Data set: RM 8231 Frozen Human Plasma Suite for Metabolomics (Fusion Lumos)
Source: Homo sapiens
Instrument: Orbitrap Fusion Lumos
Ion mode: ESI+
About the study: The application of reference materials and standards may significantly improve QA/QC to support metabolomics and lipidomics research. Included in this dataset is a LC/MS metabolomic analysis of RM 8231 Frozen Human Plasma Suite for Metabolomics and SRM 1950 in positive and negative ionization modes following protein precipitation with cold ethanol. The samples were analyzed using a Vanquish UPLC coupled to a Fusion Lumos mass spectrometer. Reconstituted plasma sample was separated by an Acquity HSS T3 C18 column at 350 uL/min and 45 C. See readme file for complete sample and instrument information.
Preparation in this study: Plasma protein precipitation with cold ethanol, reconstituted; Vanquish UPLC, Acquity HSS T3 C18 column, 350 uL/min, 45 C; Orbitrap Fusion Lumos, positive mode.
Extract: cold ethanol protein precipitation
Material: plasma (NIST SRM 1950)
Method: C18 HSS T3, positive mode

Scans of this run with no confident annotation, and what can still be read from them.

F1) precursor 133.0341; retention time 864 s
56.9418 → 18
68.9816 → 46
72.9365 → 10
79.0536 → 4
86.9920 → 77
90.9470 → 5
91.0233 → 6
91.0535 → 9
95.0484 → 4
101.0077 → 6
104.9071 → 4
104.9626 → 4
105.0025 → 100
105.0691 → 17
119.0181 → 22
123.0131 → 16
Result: Likely magnesium adduct ion: MgC3H9O4+.

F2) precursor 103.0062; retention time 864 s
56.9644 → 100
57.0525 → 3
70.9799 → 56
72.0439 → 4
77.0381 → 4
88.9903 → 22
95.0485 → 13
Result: Likely calcium adduct ion: CaC2H7O2+.

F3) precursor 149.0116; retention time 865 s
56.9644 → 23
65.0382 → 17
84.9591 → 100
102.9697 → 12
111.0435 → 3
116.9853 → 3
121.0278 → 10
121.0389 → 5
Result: Likely calcium adduct ion: CaC3H9O4+. This scan alone may not settle the call.

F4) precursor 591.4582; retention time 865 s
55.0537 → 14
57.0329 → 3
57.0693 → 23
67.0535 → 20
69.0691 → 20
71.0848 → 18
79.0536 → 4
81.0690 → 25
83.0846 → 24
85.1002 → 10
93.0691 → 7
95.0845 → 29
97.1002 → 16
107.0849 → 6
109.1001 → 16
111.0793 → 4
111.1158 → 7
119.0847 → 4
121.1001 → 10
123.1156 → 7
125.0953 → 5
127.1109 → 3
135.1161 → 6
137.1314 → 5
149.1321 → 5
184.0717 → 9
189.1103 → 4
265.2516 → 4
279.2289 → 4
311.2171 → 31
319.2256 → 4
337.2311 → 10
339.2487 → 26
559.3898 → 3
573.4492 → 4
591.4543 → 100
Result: By mass alone: 95.0845 C7H11+, 83.0846 C6H11+, 81.0690 C6H9+, 69.0691 C5H9+, 57.0693 C4H9+. Candidate ion formulas, none certain: C34H64NaO6+ 0.23. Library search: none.

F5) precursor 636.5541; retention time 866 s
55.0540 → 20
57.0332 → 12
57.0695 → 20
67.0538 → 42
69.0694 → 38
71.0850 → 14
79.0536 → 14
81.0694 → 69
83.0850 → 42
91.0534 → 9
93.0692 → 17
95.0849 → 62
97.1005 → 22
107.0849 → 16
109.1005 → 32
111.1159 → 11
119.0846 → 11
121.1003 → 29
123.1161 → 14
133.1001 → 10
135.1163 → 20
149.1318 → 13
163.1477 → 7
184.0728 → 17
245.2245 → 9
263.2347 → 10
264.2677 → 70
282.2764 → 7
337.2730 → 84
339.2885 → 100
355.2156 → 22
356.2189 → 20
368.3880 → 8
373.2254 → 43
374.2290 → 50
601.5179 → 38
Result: Fragment formulas: 264.2677 C18H34N+, 95.0849 C7H11+, 83.0850 C6H11+, 81.0694 C6H9+, 69.0694 C5H9+, 67.0538 C5H7+. Ion formula C39H74NO5+; adduct and structure open. Class: Glycerolipids.

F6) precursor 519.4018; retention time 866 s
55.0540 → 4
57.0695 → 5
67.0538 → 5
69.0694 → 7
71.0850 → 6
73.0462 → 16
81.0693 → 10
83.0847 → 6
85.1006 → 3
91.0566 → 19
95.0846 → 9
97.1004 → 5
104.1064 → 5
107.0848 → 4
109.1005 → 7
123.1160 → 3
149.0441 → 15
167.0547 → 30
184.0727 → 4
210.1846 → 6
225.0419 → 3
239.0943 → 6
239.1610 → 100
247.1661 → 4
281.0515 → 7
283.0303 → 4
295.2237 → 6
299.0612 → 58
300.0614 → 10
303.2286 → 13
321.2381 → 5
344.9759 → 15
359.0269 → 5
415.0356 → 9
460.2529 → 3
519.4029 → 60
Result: Likely siloxane background ion.

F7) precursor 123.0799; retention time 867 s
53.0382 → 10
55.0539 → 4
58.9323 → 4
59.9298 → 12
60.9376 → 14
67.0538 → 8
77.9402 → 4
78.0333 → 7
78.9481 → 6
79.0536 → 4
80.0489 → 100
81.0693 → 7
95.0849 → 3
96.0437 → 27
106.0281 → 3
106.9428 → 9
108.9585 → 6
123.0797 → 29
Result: Best ion formula, uncertain: C8H11O+. This scan alone may not settle the call. Some main peaks are unassigned, so the spectrum may be mixed.

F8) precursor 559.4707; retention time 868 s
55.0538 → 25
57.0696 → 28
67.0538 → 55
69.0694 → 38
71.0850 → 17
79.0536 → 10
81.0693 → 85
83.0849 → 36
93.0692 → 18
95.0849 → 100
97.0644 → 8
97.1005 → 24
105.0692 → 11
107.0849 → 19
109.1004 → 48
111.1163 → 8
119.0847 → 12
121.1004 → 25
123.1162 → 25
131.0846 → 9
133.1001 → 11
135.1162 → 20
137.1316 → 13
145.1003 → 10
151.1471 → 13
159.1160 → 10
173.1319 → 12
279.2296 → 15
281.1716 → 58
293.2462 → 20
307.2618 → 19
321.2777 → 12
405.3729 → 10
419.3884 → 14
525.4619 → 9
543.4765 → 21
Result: Main product ions: 109.1004 C8H13+, 95.0849 C7H11+, 81.0693 C6H9+, 67.0538 C5H7+. Best ion formula, uncertain: C36H63O4+.

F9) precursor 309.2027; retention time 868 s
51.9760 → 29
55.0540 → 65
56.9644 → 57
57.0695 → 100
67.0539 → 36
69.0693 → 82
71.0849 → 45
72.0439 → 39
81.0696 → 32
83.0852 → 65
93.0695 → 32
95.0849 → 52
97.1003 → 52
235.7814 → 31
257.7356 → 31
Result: Likely formula C16H30O4 ([M+Na]+, ion C16H30NaO4+). This scan alone may not settle the call.

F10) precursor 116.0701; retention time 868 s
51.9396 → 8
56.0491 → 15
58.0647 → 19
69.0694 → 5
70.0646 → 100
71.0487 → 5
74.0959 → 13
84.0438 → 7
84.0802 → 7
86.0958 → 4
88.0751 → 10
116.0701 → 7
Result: Mass differences fit CH2O2 to 70.0646, C2H4O2 to 56.0491. Fragments: 88.0751 C4H10NO+, 70.0646 C4H8N+, 58.0647 C3H8N+, 56.0491 C3H6N+. Tentatively Proline, O=C(O)C1CCCN1 (C5H9NO2, [M+H]+). Class: Carboxylic acids and derivatives.
Possible structures for C5H9NO2 [M+H]+ (probability): 68% Proline, O=C(O)C1CCCN1 | 32% something else

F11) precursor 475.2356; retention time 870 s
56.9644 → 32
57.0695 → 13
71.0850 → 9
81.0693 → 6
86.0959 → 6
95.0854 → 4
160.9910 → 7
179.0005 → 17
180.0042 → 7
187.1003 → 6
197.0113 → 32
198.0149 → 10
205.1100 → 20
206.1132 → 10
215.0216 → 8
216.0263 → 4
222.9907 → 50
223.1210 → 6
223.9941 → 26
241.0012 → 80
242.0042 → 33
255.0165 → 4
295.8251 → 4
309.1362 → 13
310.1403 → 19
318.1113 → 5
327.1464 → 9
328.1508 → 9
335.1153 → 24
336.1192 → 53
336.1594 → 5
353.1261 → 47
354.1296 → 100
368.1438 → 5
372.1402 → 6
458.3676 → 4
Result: By mass alone: 86.0959 C5H12N+, 81.0693 C6H9+, 71.0850 C5H11+, 57.0695 C4H9+. No confident formula. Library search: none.

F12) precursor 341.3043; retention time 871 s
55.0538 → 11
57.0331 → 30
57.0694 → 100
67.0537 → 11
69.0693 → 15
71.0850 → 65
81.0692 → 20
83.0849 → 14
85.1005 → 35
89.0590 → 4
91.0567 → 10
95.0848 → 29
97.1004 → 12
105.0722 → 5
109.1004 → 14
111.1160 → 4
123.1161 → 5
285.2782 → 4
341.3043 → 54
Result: Probably MG 18:0, C21H42O4, as [M+H-H2O]+.

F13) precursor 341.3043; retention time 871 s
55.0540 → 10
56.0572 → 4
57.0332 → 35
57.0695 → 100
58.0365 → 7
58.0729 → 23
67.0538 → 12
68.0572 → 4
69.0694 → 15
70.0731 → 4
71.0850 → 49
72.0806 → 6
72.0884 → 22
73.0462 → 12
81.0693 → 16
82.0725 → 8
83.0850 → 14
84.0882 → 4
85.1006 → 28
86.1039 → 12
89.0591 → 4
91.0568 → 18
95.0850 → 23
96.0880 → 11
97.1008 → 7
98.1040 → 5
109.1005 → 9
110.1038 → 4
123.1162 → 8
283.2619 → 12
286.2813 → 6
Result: Probably MG 18:0, C21H42O4, as [M+H-H2O]+.

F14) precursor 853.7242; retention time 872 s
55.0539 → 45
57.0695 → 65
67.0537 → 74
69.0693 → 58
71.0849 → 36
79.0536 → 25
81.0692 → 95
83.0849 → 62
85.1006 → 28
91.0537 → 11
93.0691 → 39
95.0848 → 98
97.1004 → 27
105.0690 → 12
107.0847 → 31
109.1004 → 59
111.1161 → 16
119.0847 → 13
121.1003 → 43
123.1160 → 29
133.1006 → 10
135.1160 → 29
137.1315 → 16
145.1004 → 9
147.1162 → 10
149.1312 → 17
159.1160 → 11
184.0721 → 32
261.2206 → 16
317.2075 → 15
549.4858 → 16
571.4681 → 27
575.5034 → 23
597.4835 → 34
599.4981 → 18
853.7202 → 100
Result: By mass alone: 95.0848 C7H11+, 83.0849 C6H11+, 81.0692 C6H9+, 67.0537 C5H7+, 57.0695 C4H9+. No confident formula. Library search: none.

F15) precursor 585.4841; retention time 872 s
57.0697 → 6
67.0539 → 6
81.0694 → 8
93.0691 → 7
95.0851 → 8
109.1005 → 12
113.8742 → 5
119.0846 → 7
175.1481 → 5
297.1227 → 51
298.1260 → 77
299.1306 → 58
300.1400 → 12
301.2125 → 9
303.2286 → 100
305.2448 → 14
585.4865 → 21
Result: By mass alone: 119.0846 C9H11+, 109.1005 C8H13+, 95.0851 C7H11+, 93.0691 C7H9+, 81.0694 C6H9+. No confident formula. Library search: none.

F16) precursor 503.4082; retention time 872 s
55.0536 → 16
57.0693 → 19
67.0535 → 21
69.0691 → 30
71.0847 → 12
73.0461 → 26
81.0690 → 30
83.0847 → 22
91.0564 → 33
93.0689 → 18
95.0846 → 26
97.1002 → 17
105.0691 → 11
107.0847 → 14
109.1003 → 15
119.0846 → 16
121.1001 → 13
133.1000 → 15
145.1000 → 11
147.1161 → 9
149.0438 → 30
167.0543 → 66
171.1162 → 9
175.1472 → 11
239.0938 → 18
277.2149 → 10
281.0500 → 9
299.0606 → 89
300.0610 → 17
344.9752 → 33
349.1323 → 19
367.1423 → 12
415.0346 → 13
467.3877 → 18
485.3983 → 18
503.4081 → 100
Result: Likely siloxane background ion.
